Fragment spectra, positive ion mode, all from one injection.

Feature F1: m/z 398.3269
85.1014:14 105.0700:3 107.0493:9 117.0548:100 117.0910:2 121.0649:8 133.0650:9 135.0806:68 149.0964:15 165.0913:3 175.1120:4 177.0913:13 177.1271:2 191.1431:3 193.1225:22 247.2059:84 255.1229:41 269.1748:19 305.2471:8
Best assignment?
Ion C23H44NO4+, likely [M+NH4]+ of C23H40O4; structure open. Estimated probability 0.80. It comes off at 11.0 min.
Annotated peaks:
  85.1014: C6H13+
  107.0493: C7H7O+
  117.0548: C5H9O3+
  121.0649: C8H9O+
  133.0650: C9H9O+
  135.0806: C9H11O+
  149.0964: C10H13O+
  177.0913: C11H13O2+
  193.1225: C12H17O2+
  269.1748: C15H25O4+ loss of C8H19N
  305.2471: C20H33O2+ loss of C3H11NO2

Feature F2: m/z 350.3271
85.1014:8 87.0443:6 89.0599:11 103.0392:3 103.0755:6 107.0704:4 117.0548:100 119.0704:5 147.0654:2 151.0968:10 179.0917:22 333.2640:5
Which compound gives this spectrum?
Ion C19H44NO4+, likely [M+NH4]+ of C19H40O4; structure open. This scan alone may not settle the call. Estimated probability 0.85. It comes off at 11.0 min.
Ranked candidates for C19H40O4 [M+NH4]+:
  2-[2-(2-tridecoxyethoxy)ethoxy]ethanol, CCCCCCCCCCCCCOCCOCCOCCO: 39%
  other: 61%
Annotated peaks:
  85.1014: C6H13+
  87.0443: C4H7O2+
  103.0755: C5H11O2+
  107.0704: C4H11O3+
  117.0548: C5H9O3+
  119.0704: C5H11O3+
  151.0968: C6H15O4+ loss of C13H29N

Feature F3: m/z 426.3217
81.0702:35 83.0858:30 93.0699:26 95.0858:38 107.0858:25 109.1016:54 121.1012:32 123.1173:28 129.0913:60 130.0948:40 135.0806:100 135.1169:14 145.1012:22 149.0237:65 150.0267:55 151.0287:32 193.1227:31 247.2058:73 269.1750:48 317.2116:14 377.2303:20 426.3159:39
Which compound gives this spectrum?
Ion C24H44NO5+, likely [M+NH4]+ of C24H40O5; structure open. Estimated probability 0.85. It comes off at 11.0 min.
Annotated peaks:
  81.0702: C6H9+
  83.0858: C6H11+
  93.0699: C7H9+
  95.0858: C7H11+
  107.0858: C8H11+
  109.1016: C8H13+
  121.1012: C9H13+
  123.1173: C9H15+
  129.0913: C7H13O2+
  135.0806: C9H11O+
  135.1169: C10H15+
  145.1012: C11H13+
  149.0237: C8H5O3+
  193.1227: C12H17O2+
  247.2058: C17H27O+ loss of C7H17NO4
  269.1750: C15H25O4+ loss of C9H19NO

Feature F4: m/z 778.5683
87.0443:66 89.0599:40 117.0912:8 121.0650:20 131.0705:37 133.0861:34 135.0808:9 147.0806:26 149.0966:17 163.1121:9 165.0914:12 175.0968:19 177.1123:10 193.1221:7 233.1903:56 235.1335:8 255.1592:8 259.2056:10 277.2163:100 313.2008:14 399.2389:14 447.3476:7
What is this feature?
Ion formula probably C41H80NO12+. Estimated probability 0.80. It comes off at 11.0 min.
Annotated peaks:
  87.0443: C4H7O2+
  117.0912: C6H13O2+
  121.0650: C8H9O+
  131.0705: C6H11O3+
  135.0808: C9H11O+
  147.0806: C10H11O+
  149.0966: C10H13O+
  163.1121: C11H15O+
  165.0914: C10H13O2+
  175.0968: C8H15O4+
  193.1221: C12H17O2+
  233.1903: C16H25O+
  235.1335: C14H19O3+
  255.1592: C14H23O4+
  259.2056: C18H27O+
  277.2163: C18H29O2+
  313.2008: C17H29O5+
  399.2389: C21H35O7+

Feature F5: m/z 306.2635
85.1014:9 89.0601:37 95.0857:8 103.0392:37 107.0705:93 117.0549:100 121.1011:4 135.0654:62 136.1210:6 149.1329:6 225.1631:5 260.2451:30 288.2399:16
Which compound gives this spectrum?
Ion C16H36NO4+, likely [M+NH4]+ of C16H32O4; structure open. Estimated probability 0.88. It comes off at 11.1 min.
Annotated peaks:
  85.1014: C6H13+
  95.0857: C7H11+
  103.0392: C4H7O3+
  107.0705: C4H11O3+ loss of C12H25NO
  117.0549: C5H9O3+ loss of C11H27NO
  121.1011: C9H13+ loss of C7H23NO4
  135.0654: C5H11O4+ loss of C11H25N
  149.1329: C11H17+ loss of C5H19NO4

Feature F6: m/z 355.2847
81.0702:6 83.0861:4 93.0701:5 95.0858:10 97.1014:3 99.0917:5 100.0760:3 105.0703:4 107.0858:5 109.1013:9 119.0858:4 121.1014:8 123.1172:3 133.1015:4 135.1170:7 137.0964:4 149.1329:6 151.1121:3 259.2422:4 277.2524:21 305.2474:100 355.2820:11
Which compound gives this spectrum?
Ion C21H39O4+, likely [M+H]+ of C21H38O4; structure open. Estimated probability 0.93. It comes off at 11.1 min.
Annotated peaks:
  81.0702: C6H9+
  83.0861: C6H11+
  93.0701: C7H9+
  95.0858: C7H11+
  107.0858: C8H11+
  109.1013: C8H13+
  121.1014: C9H13+
  135.1170: C10H15+
  149.1329: C11H17+
  259.2422: C19H31+ loss of C2H8O4
  277.2524: C19H33O+ loss of C2H6O3
  305.2474: C20H33O2+ loss of CH6O2
  355.2820: precursor

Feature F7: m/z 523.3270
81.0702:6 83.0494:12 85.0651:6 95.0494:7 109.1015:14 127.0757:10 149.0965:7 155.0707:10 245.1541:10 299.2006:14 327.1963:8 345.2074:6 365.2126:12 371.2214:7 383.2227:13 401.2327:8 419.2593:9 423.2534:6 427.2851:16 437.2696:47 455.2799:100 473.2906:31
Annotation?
Ion C29H47O8+, likely [M+H]+ of C29H46O8; structure open. Estimated probability 0.89. It comes off at 11.1 min.
Annotated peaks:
  81.0702: C6H9+
  83.0494: C5H7O+
  85.0651: C5H9O+
  95.0494: C6H7O+
  109.1015: C8H13+
  127.0757: C7H11O2+
  149.0965: C10H13O+
  155.0707: C8H11O3+
  245.1541: C16H21O2+
  299.2006: C20H27O2+
  345.2074: C21H29O4+ loss of C8H18O4
  419.2593: C28H35O3+ loss of CH12O5
  423.2534: C27H35O4+ loss of C2H12O4
  427.2851: C27H39O4+ loss of C2H8O4
  437.2696: C28H37O4+ loss of CH10O4
  455.2799: C28H39O5+ loss of CH8O3
  473.2906: C28H41O6+ loss of CH6O2

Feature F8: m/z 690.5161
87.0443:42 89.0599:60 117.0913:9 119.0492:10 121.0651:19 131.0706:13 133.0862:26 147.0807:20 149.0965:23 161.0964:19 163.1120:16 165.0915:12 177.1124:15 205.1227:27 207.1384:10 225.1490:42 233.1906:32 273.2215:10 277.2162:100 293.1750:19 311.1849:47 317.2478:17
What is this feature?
Ion C37H72NO10+, likely [M+NH4]+ of C37H68O10; structure open. Estimated probability 0.89. It comes off at 11.1 min.
Annotated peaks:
  87.0443: C4H7O2+
  117.0913: C6H13O2+
  119.0492: C8H7O+
  121.0651: C8H9O+
  131.0706: C6H11O3+
  147.0807: C10H11O+
  149.0965: C10H13O+
  161.0964: C11H13O+
  163.1120: C11H15O+
  165.0915: C10H13O2+
  205.1227: C13H17O2+
  207.1384: C13H19O2+
  225.1490: C13H21O3+
  233.1906: C16H25O+
  273.2215: C19H29O+
  277.2162: C18H29O2+
  293.1750: C17H25O4+
  311.1849: C17H27O5+
  317.2478: C21H33O2+

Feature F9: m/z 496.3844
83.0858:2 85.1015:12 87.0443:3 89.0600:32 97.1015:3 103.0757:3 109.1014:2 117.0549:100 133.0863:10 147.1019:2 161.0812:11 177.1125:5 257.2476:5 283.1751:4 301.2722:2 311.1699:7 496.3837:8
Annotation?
Likely CCCCCCCCCCCCOCCOCCOCCOCCOCCOCC(=O)OC or a close isomer (C25H50O8, [M+NH4]+). Estimated probability 0.74. It comes off at 11.1 min.
Ranked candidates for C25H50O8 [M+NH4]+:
  CCCCCCCCCCCCOCCOCCOCCOCCOCCOCC(=O)OC: 74%
  other: 26%
Annotated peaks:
  85.1015: C6H13+
  89.0600: C4H9O2+
  117.0549: C5H9O3+
  133.0863: C6H13O3+
  161.0812: C7H13O4+
  177.1125: C8H17O4+
  257.2476: C16H33O2+
  311.1699: C13H27O8+ loss of C12H27N
  496.3837: precursor

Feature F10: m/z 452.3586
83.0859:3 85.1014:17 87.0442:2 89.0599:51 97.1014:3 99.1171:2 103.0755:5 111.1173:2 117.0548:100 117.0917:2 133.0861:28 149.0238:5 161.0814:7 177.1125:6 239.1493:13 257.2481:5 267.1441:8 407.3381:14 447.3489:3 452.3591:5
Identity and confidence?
[M+NH4]+ of C23H46O7; a weak lead is CCCCCCCCCCCCOCCOCCOCCOCCOCC(=O)OC or something close to it. Estimated probability 0.59. It comes off at 11.1 min.
Ranked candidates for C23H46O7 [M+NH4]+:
  CCCCCCCCCCCCOCCOCCOCCOCCOCC(=O)OC: 59%
  other: 41%
Annotated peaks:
  85.1014: C6H13+
  89.0599: C4H9O2+
  103.0755: C5H11O2+
  117.0548: C5H9O3+
  133.0861: C6H13O3+
  161.0814: C7H13O4+
  177.1125: C8H17O4+
  239.1493: C10H23O6+
  257.2481: C16H33O2+ loss of C7H17NO5
  267.1441: C11H23O7+ loss of C12H27N
  407.3381: C22H47O6+ loss of CH3NO
  452.3591: precursor

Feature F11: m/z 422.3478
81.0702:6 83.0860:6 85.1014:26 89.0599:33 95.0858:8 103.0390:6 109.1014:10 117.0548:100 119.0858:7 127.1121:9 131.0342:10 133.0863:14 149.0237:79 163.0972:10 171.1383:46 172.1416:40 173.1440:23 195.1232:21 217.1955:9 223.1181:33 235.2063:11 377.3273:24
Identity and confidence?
Ion C22H48NO6+, likely [M+NH4]+ of C22H44O6; structure open. Estimated probability 0.74. It comes off at 11.1 min.
Annotated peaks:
  81.0702: C6H9+
  83.0860: C6H11+
  85.1014: C6H13+
  95.0858: C7H11+
  103.0390: C4H7O3+
  109.1014: C8H13+
  117.0548: C5H9O3+
  119.0858: C9H11+
  127.1121: C8H15O+
  131.0342: C5H7O4+
  163.0972: C7H15O4+
  171.1383: C10H19O2+
  195.1232: C8H19O5+
  217.1955: C16H25+
  223.1181: C9H19O6+ loss of C13H29N
  377.3273: C21H45O5+ loss of CH3NO

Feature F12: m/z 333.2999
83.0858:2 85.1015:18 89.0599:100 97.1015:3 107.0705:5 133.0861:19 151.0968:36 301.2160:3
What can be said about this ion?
[M+H]+ of C19H40O4; a weak lead is 2-[2-(2-tridecoxyethoxy)ethoxy]ethanol, CCCCCCCCCCCCCOCCOCCOCCO or something close to it. Likely class: Organooxygen compounds. Estimated probability 0.62. It comes off at 11.1 min.
Ranked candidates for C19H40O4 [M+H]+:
  2-[2-(2-tridecoxyethoxy)ethoxy]ethanol, CCCCCCCCCCCCCOCCOCCOCCO: 62%
  2-[2-[2-(11-methyldodecoxy)ethoxy]ethoxy]ethanol, CC(C)CCCCCCCCCCOCCOCCOCCO: 4%
  other: 34%
Annotated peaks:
  85.1015: C6H13+
  107.0705: C4H11O3+
  151.0968: C6H15O4+ loss of C13H26

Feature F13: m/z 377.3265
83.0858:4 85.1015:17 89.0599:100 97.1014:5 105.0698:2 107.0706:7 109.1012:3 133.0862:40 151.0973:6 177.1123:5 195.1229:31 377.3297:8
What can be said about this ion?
[M+H]+ of C21H44O5; a weak lead is 2-[2-[2-(2-tridecoxyethoxy)ethoxy]ethoxy]ethanol, CCCCCCCCCCCCCOCCOCCOCCOCCO or something close to it. Estimated probability 0.62. It comes off at 11.1 min.
Ranked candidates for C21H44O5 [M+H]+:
  2-[2-[2-(2-tridecoxyethoxy)ethoxy]ethoxy]ethanol, CCCCCCCCCCCCCOCCOCCOCCOCCO: 62%
  other: 38%
Annotated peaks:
  85.1015: C6H13+
  97.1014: C7H13+
  107.0706: C4H11O3+
  151.0973: C6H15O4+
  195.1229: C8H19O5+ loss of C13H26
  377.3297: precursor

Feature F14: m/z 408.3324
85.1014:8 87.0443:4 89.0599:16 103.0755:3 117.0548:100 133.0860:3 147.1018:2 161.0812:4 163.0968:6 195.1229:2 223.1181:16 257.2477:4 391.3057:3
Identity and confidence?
Likely methyl 2-[2-[2-(2-dodecoxyethoxy)ethoxy]ethoxy]acetate, CCCCCCCCCCCCOCCOCCOCCOCC(=O)OC or a close isomer (C21H42O6, [M+NH4]+). Estimated probability 0.73. It comes off at 11.1 min.
Ranked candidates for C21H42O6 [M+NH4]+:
  methyl 2-[2-[2-(2-dodecoxyethoxy)ethoxy]ethoxy]acetate, CCCCCCCCCCCCOCCOCCOCCOCC(=O)OC: 73%
  other: 27%
Annotated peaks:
  85.1014: C6H13+
  87.0443: C4H7O2+
  117.0548: C5H9O3+
  163.0968: C7H15O4+
  223.1181: C9H19O6+ loss of C12H27N

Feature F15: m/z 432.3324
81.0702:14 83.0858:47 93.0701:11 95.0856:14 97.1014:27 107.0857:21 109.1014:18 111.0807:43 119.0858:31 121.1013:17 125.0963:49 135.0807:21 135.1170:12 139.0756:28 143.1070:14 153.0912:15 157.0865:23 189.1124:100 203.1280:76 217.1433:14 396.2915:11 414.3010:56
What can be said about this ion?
Ion C23H46NO6+, likely [M+NH4]+ of C23H42O6; structure open. Estimated probability 0.89. It comes off at 11.2 min.
Annotated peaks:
  81.0702: C6H9+
  83.0858: C6H11+
  93.0701: C7H9+
  95.0856: C7H11+
  97.1014: C7H13+
  107.0857: C8H11+
  109.1014: C8H13+
  111.0807: C7H11O+
  119.0858: C9H11+
  121.1013: C9H13+
  125.0963: C8H13O+
  135.0807: C9H11O+
  135.1170: C10H15+
  139.0756: C8H11O2+
  143.1070: C8H15O2+
  153.0912: C9H13O2+
  157.0865: C8H13O3+
  189.1124: C9H17O4+
  203.1280: C10H19O4+
  217.1433: C11H21O4+

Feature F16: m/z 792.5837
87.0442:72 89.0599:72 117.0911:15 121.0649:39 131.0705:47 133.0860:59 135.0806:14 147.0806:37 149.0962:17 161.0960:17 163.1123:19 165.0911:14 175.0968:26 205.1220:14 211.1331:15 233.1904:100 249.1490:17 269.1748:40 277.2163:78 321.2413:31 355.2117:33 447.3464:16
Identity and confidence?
Ion C42H82NO12+, likely [M+NH4]+ of C42H78O12; structure open. Estimated probability 0.81. It comes off at 11.2 min.
Annotated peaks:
  87.0442: C4H7O2+
  117.0911: C6H13O2+
  121.0649: C8H9O+
  131.0705: C6H11O3+
  135.0806: C9H11O+
  147.0806: C10H11O+
  149.0962: C10H13O+
  161.0960: C11H13O+
  163.1123: C11H15O+
  165.0911: C10H13O2+
  175.0968: C8H15O4+
  205.1220: C13H17O2+
  211.1331: C12H19O3+
  233.1904: C16H25O+
  249.1490: C15H21O3+
  269.1748: C15H25O4+
  277.2163: C18H29O2+
  355.2117: C19H31O6+

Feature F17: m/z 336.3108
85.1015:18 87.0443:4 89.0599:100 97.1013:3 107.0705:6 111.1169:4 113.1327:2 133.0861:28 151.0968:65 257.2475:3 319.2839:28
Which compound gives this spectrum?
Likely Triethylene Glycol Monododecyl Ether, CCCCCCCCCCCCOCCOCCOCCO or a close isomer (C18H38O4, [M+NH4]+). Likely class: Organooxygen compounds. Estimated probability 0.72. It comes off at 11.2 min.
Ranked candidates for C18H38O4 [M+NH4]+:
  Triethylene Glycol Monododecyl Ether, CCCCCCCCCCCCOCCOCCOCCO: 72%
  2-[2-[2-(10-methylundecoxy)ethoxy]ethoxy]ethanol, CC(C)CCCCCCCCCOCCOCCOCCO: 6%
  2-[2-[2-(3-methylundecoxy)ethoxy]ethoxy]ethanol, CCCCCCCCC(C)CCOCCOCCOCCO: 5%
  2-[2-[2-(9-methylundecoxy)ethoxy]ethoxy]ethanol, CCC(C)CCCCCCCCOCCOCCOCCO: 4%
  2-[2-[2-(5-methylundecoxy)ethoxy]ethoxy]ethanol, CCCCCCC(C)CCCCOCCOCCOCCO: 3%
  other: 10%
Annotated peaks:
  85.1015: C6H13+
  107.0705: C4H11O3+
  151.0968: C6H15O4+ loss of C12H27N
  319.2839: C18H39O4+ loss of NH3

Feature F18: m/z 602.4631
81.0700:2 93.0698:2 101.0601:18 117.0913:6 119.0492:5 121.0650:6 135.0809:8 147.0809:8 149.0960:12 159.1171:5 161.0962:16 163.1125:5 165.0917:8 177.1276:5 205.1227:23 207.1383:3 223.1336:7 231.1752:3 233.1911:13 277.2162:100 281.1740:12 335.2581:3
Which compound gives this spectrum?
Ion formula probably C33H64NO8+. Estimated probability 0.51. It comes off at 11.2 min.
Annotated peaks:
  101.0601: C5H9O2+
  117.0913: C6H13O2+
  119.0492: C8H7O+
  121.0650: C8H9O+
  135.0809: C9H11O+
  147.0809: C10H11O+
  149.0960: C10H13O+
  159.1171: C12H15+
  161.0962: C11H13O+
  163.1125: C11H15O+
  165.0917: C10H13O2+
  177.1276: C12H17O+
  205.1227: C13H17O2+
  223.1336: C13H19O3+
  233.1911: C16H25O+
  277.2162: C18H29O2+
  281.1740: C16H25O4+

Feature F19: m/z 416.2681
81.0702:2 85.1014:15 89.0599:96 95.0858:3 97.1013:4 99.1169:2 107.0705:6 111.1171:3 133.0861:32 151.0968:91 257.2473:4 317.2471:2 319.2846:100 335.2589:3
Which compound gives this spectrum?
[M+NH4]+ of C18H38O7S; a weak lead is 2-[2-(2-dodecoxyethoxy)ethoxy]ethyl hydrogen sulfate, CCCCCCCCCCCCOCCOCCOCCOS(=O)(=O)O or something close to it. Estimated probability 0.70. It comes off at 11.2 min.
Ranked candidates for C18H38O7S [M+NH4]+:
  2-[2-(2-dodecoxyethoxy)ethoxy]ethyl hydrogen sulfate, CCCCCCCCCCCCOCCOCCOCCOS(=O)(=O)O: 70%
  other: 30%
Annotated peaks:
  85.1014: C6H13+
  89.0599: C4H9O2+
  107.0705: C4H11O3+
  133.0861: C6H13O3+
  151.0968: C6H15O4+
  257.2473: C16H33O2+ loss of C2H9NO5S
  319.2846: C18H39O4+ loss of H3NO3S

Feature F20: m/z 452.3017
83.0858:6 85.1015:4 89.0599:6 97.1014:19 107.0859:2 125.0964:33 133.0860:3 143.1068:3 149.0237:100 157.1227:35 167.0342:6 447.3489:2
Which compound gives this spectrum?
Ion C25H42NO6+, likely [M+NH4]+ of C25H38O6; structure open. Estimated probability 0.85. It comes off at 11.2 min.
Annotated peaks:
  83.0858: C6H11+
  97.1014: C7H13+
  125.0964: C8H13O+
  149.0237: C8H5O3+
  157.1227: C9H17O2+
  167.0342: C8H7O4+

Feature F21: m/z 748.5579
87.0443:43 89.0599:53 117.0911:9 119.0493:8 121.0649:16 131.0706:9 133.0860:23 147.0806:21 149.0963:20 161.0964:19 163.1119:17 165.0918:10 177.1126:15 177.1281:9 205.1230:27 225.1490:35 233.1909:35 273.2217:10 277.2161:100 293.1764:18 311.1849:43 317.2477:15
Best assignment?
Ion C40H78NO11+, likely [M+NH4]+ of C40H74O11; structure open. Estimated probability 0.85. It comes off at 11.2 min.
Annotated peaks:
  87.0443: C4H7O2+
  117.0911: C6H13O2+
  119.0493: C8H7O+
  121.0649: C8H9O+
  131.0706: C6H11O3+
  147.0806: C10H11O+
  149.0963: C10H13O+
  161.0964: C11H13O+
  163.1119: C11H15O+
  165.0918: C10H13O2+
  177.1281: C12H17O+
  205.1230: C13H17O2+
  225.1490: C13H21O3+
  233.1909: C16H25O+
  273.2217: C19H29O+
  277.2161: C18H29O2+
  311.1849: C17H27O5+
  317.2477: C21H33O2+

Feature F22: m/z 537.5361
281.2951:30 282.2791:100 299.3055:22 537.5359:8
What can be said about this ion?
Likely N-[2-(hexadecanoylamino)ethyl]hexadecanamide, CCCCCCCCCCCCCCCC(=O)NCCNC(=O)CCCCCCCCCCCCCCC or a close isomer (C34H68N2O2, [M+H]+). Estimated probability 0.73. It comes off at 11.2 min.
Ranked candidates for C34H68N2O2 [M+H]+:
  N-[2-(hexadecanoylamino)ethyl]hexadecanamide, CCCCCCCCCCCCCCCC(=O)NCCNC(=O)CCCCCCCCCCCCCCC: 73%
  2-hexyl-N-[2-(2-hexyldecanoylamino)ethyl]decanamide, CCCCCCCCC(CCCCCC)C(=O)NCCNC(=O)C(CCCCCC)CCCCCCCC: 4%
  other: 23%
Annotated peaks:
  281.2951: C18H37N2+
  282.2791: C18H36NO+
  299.3055: C18H39N2O+
  537.5359: precursor

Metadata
Source given for the study: environmental samples
Acquired on: Q-Exactive
Preparation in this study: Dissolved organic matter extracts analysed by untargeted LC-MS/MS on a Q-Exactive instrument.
Method: Q-Exactive LC-MS/MS
Material: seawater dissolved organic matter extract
Project: DOM Scripps Pier - 02162016
MassIVE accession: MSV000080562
